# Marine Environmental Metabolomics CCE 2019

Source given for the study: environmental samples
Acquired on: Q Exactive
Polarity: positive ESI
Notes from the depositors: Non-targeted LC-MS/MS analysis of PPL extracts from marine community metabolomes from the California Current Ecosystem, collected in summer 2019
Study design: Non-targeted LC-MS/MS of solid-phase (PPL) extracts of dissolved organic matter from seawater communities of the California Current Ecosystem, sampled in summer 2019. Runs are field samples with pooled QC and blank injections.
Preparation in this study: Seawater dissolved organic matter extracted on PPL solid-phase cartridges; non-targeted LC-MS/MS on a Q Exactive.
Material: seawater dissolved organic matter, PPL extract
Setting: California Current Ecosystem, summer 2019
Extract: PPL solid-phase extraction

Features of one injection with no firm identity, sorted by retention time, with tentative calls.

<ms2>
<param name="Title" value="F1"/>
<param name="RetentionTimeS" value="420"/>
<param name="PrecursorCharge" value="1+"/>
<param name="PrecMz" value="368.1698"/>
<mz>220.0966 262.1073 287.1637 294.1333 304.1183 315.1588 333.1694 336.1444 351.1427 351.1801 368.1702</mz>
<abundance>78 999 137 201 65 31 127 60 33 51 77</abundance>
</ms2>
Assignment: Ion formula probably C18H26NO7+. Estimated probability 0.62.
Annotated peaks: 220.0966 C12H14NO3+; 262.1073 C14H16NO4+; 294.1333 C15H20NO5+; 304.1183 C16H18NO5+; 336.1444 C17H22NO6+; 368.1702 precursor

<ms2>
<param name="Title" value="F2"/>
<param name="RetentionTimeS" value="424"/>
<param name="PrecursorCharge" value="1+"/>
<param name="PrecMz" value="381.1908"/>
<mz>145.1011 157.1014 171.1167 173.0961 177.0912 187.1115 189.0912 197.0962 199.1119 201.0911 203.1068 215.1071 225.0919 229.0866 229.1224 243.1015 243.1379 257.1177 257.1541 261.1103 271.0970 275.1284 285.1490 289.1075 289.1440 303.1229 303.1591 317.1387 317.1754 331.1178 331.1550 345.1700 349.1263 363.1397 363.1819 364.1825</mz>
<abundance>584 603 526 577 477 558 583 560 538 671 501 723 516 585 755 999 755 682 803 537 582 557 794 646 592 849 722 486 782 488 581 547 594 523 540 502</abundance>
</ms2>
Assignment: Ion C20H29O7+, likely [M+H]+ of C20H28O7; structure open. Estimated probability 0.96.
Annotated peaks: 145.1011 C11H13+; 157.1014 C12H13+; 171.1167 C13H15+; 177.0912 C11H13O2+; 187.1115 C13H15O+; 189.0912 C12H13O2+; 197.0962 C14H13O+; 199.1119 C14H15O+; 201.0911 C13H13O2+; 203.1068 C13H15O2+; 215.1071 C14H15O2+; 229.1224 C15H17O2+; 243.1379 C16H19O2+; 257.1541 C17H21O2+; 275.1284 C16H19O4+; 285.1490 C18H21O3+; 289.1440 C17H21O4+; 303.1229 C17H19O5+; 303.1591 C18H23O4+; 317.1387 C18H21O5+; 317.1754 C19H25O4+; 331.1550 C19H23O5+; 345.1700 C20H25O5+; 363.1819 C20H27O6+

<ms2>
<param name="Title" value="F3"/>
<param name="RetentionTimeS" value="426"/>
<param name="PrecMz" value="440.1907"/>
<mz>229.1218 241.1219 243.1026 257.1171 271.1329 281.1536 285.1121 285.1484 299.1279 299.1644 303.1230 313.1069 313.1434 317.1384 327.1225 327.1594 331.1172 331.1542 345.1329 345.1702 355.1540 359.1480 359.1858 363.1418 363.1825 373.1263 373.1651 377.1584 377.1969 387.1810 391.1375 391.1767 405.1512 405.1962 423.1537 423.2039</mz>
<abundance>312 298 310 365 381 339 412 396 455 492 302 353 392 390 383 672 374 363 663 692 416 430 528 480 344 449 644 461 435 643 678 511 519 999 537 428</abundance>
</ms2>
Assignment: Ion C21H30NO9+, likely [M+NH4]+ of C21H26O9; structure open. Estimated probability 0.98.
Annotated peaks: 229.1218 C15H17O2+; 241.1219 C16H17O2+; 243.1026 C15H15O3+; 257.1171 C16H17O3+; 271.1329 C17H19O3+; 281.1536 C19H21O2+; 285.1484 C18H21O3+; 299.1279 C18H19O4+; 299.1644 C19H23O3+; 303.1230 C17H19O5+; 313.1069 C18H17O5+; 313.1434 C19H21O4+; 317.1384 C18H21O5+; 327.1225 C19H19O5+; 327.1594 C20H23O4+; 331.1172 C18H19O6+; 331.1542 C19H23O5+; 345.1329 C19H21O6+; 345.1702 C20H25O5+

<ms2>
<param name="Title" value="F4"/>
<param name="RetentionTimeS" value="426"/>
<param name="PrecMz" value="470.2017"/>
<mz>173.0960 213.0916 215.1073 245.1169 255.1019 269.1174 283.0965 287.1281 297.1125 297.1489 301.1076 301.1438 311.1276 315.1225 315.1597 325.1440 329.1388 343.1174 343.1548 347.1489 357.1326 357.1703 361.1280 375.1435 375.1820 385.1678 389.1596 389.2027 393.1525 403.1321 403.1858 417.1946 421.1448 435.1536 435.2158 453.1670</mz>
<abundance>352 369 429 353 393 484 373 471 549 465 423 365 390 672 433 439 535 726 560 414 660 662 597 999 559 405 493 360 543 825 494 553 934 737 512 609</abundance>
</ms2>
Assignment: Ion formula C22H32NO10+; adduct and structure open. A better scan would help confirm this. Estimated probability 0.98.
Annotated peaks: 213.0916 C14H13O2+; 215.1073 C14H15O2+; 245.1169 C15H17O3+; 255.1019 C16H15O3+; 287.1281 C17H19O4+; 297.1489 C19H21O3+; 301.1438 C18H21O4+; 311.1276 C19H19O4+; 315.1597 C19H23O4+; 325.1440 C20H21O4+; 329.1388 C19H21O5+; 343.1174 C19H19O6+; 343.1548 C20H23O5+; 347.1489 C19H23O6+; 357.1326 C20H21O6+; 357.1703 C21H25O5+; 361.1280 C19H21O7+; 375.1435 C20H23O7+; 375.1820 C21H27O6+; 389.1596 C21H25O7+; 403.1858 C18H29NO9+•

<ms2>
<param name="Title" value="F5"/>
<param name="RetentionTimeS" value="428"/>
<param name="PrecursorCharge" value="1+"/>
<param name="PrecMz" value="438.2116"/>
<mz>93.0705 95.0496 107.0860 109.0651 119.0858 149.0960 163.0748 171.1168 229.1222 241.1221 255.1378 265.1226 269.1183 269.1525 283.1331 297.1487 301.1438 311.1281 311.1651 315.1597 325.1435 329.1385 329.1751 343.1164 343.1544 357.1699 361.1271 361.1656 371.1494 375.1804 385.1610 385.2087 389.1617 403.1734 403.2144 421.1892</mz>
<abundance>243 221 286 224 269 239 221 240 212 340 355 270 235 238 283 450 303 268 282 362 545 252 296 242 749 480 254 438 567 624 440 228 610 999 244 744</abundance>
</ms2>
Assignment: Ion C22H32NO8+, likely [M+NH4]+ of C22H28O8; structure open. Likely class: Prenol lipids. Estimated probability 0.97.
Annotated peaks: 93.0705 C7H9+; 95.0496 C6H7O+; 107.0860 C8H11+; 109.0651 C7H9O+; 119.0858 C9H11+; 149.0960 C10H13O+; 163.0748 C10H11O2+; 171.1168 C13H15+; 229.1222 C15H17O2+; 241.1221 C16H17O2+; 255.1378 C17H19O2+; 297.1487 C19H21O3+; 301.1438 C18H21O4+; 311.1281 C19H19O4+; 311.1651 C20H23O3+; 315.1597 C19H23O4+; 325.1435 C20H21O4+; 329.1385 C19H21O5+; 329.1751 C20H25O4+; 343.1544 C20H23O5+; 357.1699 C21H25O5+; 361.1656 C20H25O6+; 371.1494 C21H23O6+; 375.1804 C21H27O6+

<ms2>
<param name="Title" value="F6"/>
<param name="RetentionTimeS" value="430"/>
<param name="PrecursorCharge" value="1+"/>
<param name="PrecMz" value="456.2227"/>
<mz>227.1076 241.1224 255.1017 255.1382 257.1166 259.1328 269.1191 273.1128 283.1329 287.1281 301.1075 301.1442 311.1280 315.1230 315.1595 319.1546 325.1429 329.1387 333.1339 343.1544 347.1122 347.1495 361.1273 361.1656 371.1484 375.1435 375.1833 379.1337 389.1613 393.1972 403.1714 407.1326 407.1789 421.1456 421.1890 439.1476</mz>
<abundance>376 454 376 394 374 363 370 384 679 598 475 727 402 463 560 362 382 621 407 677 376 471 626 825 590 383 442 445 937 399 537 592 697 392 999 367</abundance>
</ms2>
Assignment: Ion C22H34NO9+, likely [M+NH4]+ of C22H30O9; structure open.

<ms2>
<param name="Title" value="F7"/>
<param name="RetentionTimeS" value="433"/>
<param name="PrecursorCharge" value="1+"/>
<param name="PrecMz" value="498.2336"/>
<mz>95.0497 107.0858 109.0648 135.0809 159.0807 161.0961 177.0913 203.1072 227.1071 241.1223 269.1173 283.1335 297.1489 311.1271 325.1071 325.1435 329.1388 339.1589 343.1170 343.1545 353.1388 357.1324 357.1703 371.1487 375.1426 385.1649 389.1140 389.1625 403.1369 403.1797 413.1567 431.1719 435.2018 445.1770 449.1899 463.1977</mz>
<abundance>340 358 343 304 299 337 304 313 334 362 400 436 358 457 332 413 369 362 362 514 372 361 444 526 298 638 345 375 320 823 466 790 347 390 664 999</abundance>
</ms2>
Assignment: Ion formula probably C24H36NO10+. Estimated probability 0.69.
Annotated peaks: 95.0497 C6H7O+; 107.0858 C8H11+; 109.0648 C7H9O+; 135.0809 C9H11O+; 159.0807 C11H11O+; 161.0961 C11H13O+; 177.0913 C11H13O2+; 203.1072 C13H15O2+; 227.1071 C15H15O2+; 241.1223 C16H17O2+; 269.1173 C17H17O3+; 339.1589 C21H23O4+; 353.1388 C21H21O5+; 357.1703 C21H25O5+; 371.1487 C21H23O6+; 385.1649 C22H25O6+; 431.1719 C23H27O8+; 435.2018 C23H31O8+; 463.1977 C24H31O9+

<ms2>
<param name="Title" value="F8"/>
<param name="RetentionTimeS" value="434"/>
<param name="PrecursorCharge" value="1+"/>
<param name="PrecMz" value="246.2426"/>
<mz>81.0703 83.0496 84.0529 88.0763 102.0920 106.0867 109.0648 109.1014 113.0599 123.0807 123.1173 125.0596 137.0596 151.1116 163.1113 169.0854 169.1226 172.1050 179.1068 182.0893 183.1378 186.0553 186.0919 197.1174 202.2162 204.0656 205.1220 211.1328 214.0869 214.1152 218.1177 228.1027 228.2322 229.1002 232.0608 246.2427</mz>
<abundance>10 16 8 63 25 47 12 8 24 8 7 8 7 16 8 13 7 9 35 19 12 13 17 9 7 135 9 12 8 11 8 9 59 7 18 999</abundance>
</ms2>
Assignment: Ion formula probably C14H32NO2+.

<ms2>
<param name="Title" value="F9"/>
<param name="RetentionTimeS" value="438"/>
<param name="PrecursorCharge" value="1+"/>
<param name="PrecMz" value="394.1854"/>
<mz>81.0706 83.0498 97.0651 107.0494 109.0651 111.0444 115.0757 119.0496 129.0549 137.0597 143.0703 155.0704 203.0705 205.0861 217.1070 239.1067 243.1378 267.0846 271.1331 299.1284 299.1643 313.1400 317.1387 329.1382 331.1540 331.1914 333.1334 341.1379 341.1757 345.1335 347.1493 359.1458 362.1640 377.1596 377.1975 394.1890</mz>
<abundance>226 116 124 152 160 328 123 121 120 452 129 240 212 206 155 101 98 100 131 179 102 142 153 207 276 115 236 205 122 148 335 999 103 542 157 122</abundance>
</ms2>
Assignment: Ion C20H28NO7+, likely [M+NH4]+ of C20H24O7; structure open. Estimated probability 0.95.
Annotated peaks: 81.0706 C6H9+; 83.0498 C5H7O+; 97.0651 C6H9O+; 107.0494 C7H7O+; 109.0651 C7H9O+; 111.0444 C6H7O2+; 115.0757 C6H11O2+; 119.0496 C8H7O+; 129.0549 C6H9O3+; 137.0597 C8H9O2+; 143.0703 C7H11O3+; 155.0704 C8H11O3+; 203.0705 C12H11O3+; 205.0861 C12H13O3+; 217.1070 C10H17O5+; 243.1378 C16H19O2+; 271.1331 C17H19O3+; 299.1284 C18H19O4+; 299.1643 C19H23O3+; 317.1387 C18H21O5+; 329.1382 C19H21O5+; 331.1540 C19H23O5+; 333.1334 C18H21O6+; 341.1379 C20H21O5+; 345.1335 C19H21O6+; 347.1493 C19H23O6+; 377.1596 C20H25O7+; 394.1890 precursor

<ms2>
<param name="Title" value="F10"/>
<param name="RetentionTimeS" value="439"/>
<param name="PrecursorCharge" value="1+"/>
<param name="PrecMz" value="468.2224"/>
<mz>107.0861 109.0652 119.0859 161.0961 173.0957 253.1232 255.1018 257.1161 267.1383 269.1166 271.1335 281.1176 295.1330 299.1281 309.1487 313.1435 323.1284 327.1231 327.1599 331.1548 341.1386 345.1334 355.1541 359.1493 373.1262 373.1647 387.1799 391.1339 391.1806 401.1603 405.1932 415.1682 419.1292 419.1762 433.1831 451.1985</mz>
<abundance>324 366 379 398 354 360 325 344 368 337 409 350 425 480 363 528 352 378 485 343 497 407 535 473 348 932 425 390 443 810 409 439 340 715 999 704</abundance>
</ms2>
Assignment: Ion C23H34NO9+, likely [M+NH4]+ of C23H30O9; structure open. Estimated probability 0.96.
Annotated peaks: 107.0861 C8H11+; 109.0652 C7H9O+; 119.0859 C9H11+; 161.0961 C11H13O+; 253.1232 C17H17O2+; 255.1018 C16H15O3+; 271.1335 C17H19O3+; 309.1487 C20H21O3+; 323.1284 C20H19O4+; 327.1599 C20H23O4+; 331.1548 C19H23O5+; 341.1386 C20H21O5+; 355.1541 C21H23O5+; 359.1493 C20H23O6+; 373.1647 C21H25O6+; 387.1799 C22H27O6+; 401.1603 C22H25O7+; 451.1985 C23H31O9+

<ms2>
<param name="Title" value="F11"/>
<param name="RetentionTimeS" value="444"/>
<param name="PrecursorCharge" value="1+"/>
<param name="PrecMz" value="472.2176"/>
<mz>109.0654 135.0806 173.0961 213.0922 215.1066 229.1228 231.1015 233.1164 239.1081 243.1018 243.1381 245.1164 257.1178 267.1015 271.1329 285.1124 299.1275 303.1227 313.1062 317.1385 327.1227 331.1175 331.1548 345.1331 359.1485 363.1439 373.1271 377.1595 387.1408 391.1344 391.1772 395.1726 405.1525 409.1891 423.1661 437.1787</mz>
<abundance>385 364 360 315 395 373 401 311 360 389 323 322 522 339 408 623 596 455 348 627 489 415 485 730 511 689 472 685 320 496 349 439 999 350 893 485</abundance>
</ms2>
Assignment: Ion C22H34NO10+, likely [M+NH4]+ of C22H30O10; structure open. Estimated probability 0.94.
Annotated peaks: 109.0654 C7H9O+; 135.0806 C9H11O+; 213.0922 C14H13O2+; 215.1066 C14H15O2+; 229.1228 C15H17O2+; 231.1015 C14H15O3+; 239.1081 C16H15O2+; 243.1018 C15H15O3+; 243.1381 C16H19O2+; 257.1178 C16H17O3+; 327.1227 C19H19O5+; 331.1548 C19H23O5+; 345.1331 C19H21O6+; 359.1485 C20H23O6+; 363.1439 C19H23O7+; 377.1595 C20H25O7+; 391.1772 C21H27O7+; 423.1661 C21H27O9+

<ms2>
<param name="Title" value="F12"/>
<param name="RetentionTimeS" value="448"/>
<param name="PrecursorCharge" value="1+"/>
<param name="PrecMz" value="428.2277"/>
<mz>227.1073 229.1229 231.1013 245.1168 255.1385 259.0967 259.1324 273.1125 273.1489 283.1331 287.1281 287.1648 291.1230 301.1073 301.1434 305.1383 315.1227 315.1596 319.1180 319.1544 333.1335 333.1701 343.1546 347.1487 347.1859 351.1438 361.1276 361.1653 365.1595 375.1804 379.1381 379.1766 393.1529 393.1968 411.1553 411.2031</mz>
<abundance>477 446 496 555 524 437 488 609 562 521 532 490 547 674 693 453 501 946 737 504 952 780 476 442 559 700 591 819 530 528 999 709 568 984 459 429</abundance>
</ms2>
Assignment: Ion C21H34NO8+, likely [M+NH4]+ of C21H30O8; structure open. Estimated probability 0.99.
Annotated peaks: 227.1073 C15H15O2+; 229.1229 C15H17O2+; 231.1013 C14H15O3+; 283.1331 C18H19O3+; 287.1648 C18H23O3+; 301.1434 C18H21O4+; 315.1227 C18H19O5+; 315.1596 C19H23O4+; 319.1544 C18H23O5+; 333.1335 C18H21O6+; 333.1701 C19H25O5+; 343.1546 C20H23O5+; 347.1487 C19H23O6+; 347.1859 C20H27O5+; 351.1438 C18H23O7+; 361.1653 C20H25O6+; 365.1595 C19H25O7+; 375.1804 C21H27O6+; 379.1766 C20H27O7+; 411.2031 C21H31O8+

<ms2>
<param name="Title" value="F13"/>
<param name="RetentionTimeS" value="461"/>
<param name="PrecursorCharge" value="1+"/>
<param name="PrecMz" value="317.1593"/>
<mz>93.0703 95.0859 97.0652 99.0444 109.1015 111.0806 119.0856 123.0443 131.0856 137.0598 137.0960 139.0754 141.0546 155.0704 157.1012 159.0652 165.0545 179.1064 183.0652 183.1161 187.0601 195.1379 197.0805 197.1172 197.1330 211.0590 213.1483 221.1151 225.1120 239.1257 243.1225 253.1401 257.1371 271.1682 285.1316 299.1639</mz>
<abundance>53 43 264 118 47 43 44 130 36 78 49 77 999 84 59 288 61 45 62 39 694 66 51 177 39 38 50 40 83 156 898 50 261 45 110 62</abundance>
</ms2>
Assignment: Ion C15H25O7+, likely [M+H]+ of C15H24O7; structure open. Estimated probability 0.90.
Annotated peaks: 93.0703 C7H9+; 95.0859 C7H11+; 97.0652 C6H9O+; 99.0444 C5H7O2+; 109.1015 C8H13+; 111.0806 C7H11O+; 119.0856 C9H11+; 123.0443 C7H7O2+; 137.0598 C8H9O2+; 137.0960 C9H13O+; 139.0754 C8H11O2+; 141.0546 C7H9O3+; 155.0704 C8H11O3+; 157.1012 C12H13+; 159.0652 C7H11O4+; 165.0545 C9H9O3+; 179.1064 C11H15O2+; 183.0652 C9H11O4+; 187.0601 C8H11O5+; 195.1379 C12H19O2+; 197.0805 C10H13O4+; 197.1172 C11H17O3+; 213.1483 C12H21O3+; 225.1120 C12H17O4+; 243.1225 C12H19O5+

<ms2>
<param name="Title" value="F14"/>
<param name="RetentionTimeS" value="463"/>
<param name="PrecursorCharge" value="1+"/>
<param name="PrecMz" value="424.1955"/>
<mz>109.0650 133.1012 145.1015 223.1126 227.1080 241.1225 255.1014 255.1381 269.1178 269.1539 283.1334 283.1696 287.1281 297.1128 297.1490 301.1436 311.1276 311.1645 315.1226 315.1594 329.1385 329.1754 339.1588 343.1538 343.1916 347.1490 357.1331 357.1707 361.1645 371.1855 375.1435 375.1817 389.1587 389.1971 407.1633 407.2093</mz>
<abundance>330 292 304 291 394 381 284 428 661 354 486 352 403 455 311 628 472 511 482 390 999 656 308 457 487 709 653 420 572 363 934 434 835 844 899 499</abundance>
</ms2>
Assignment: Ion C21H30NO8+, likely [M+NH4]+ of C21H26O8; structure open. Estimated probability 0.89.
Annotated peaks: 109.0650 C7H9O+; 133.1012 C10H13+; 145.1015 C11H13+; 223.1126 C16H15O+; 227.1080 C15H15O2+; 241.1225 C16H17O2+; 255.1381 C17H19O2+; 269.1539 C18H21O2+; 283.1334 C18H19O3+; 283.1696 C19H23O2+; 287.1281 C17H19O4+; 297.1128 C18H17O4+; 297.1490 C19H21O3+; 301.1436 C18H21O4+; 311.1276 C19H19O4+; 311.1645 C20H23O3+; 315.1226 C18H19O5+; 315.1594 C19H23O4+; 329.1385 C19H21O5+; 329.1754 C20H25O4+; 343.1538 C20H23O5+; 347.1490 C19H23O6+; 357.1331 C20H21O6+; 361.1645 C20H25O6+; 375.1435 C20H23O7+; 389.1587 C21H25O7+

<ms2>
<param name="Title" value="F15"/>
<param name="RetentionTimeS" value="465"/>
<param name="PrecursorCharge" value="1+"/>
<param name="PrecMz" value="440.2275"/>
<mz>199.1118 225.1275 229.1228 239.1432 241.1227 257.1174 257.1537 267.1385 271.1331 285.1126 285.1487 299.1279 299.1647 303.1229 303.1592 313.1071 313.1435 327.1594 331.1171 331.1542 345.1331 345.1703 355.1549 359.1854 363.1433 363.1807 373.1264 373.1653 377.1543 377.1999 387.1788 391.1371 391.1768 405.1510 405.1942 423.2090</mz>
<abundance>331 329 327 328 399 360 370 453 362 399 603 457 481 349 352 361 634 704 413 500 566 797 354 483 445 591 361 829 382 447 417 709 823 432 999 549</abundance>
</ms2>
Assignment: Ion C22H34NO8+, likely [M+NH4]+ of C22H30O8; structure open. Estimated probability 0.97.
Annotated peaks: 199.1118 C14H15O+; 225.1275 C16H17O+; 229.1228 C15H17O2+; 239.1432 C17H19O+; 241.1227 C16H17O2+; 257.1537 C17H21O2+; 299.1647 C19H23O3+; 303.1592 C18H23O4+; 313.1435 C19H21O4+; 327.1594 C20H23O4+; 331.1542 C19H23O5+; 345.1331 C19H21O6+; 345.1703 C20H25O5+; 355.1549 C21H23O5+; 359.1854 C21H27O5+; 363.1433 C19H23O7+; 363.1807 C20H27O6+; 373.1653 C21H25O6+; 391.1768 C21H27O7+

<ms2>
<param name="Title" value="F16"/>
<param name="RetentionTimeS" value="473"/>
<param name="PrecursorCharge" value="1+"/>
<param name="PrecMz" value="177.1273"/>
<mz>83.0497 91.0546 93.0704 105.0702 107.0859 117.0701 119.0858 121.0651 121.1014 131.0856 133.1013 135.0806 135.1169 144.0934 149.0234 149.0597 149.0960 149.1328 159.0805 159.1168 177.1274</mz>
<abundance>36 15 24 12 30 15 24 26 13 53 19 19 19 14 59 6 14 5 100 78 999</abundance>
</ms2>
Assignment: Ion formula C12H17O+; adduct and structure open. Estimated probability 1.00.
Annotated peaks: 83.0497 C5H7O+; 91.0546 C7H7+; 93.0704 C7H9+; 105.0702 C8H9+; 107.0859 C8H11+; 117.0701 C9H9+; 119.0858 C9H11+; 121.0651 C8H9O+; 121.1014 C9H13+; 131.0856 C10H11+; 133.1013 C10H13+; 135.0806 C9H11O+; 135.1169 C10H15+; 144.0934 C11H12+•; 149.0960 C10H13O+; 149.1328 C11H17+; 159.1168 C12H15+; 177.1274 precursor
